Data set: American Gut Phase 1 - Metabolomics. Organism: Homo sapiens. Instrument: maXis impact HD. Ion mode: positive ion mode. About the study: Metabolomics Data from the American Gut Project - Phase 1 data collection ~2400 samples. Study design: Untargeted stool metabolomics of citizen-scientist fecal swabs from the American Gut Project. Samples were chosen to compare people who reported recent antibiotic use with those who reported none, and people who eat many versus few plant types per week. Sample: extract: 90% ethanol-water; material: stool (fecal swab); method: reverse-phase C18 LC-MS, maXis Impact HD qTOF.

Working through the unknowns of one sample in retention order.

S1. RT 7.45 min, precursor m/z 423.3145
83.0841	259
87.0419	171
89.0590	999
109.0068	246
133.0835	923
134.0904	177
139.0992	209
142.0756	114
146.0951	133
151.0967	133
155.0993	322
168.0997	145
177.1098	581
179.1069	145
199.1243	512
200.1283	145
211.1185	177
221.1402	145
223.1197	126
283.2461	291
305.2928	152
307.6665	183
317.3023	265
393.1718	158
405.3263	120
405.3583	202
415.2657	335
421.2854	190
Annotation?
Low-mass fragments fit 89.0590 C4H9O2+, 87.0419 C4H7O2+, 83.0841 C6H11+. Often a marker: 89.0590 (polyethylene glycol unit); isomers are possible.

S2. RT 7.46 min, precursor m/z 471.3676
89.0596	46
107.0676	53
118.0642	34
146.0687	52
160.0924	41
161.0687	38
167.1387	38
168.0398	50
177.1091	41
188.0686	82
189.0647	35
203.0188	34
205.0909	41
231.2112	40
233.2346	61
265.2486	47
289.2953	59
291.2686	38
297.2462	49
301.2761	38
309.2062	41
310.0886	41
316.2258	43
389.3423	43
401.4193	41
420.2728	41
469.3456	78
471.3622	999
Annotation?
Ion formula probably C27H51O6+. This scan alone may not settle the call.

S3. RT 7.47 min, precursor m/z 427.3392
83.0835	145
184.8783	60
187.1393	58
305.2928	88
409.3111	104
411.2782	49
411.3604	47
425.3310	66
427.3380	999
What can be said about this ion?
Ion formula probably C23H48NaO5+. Another ion of the same compound would help confirm this.
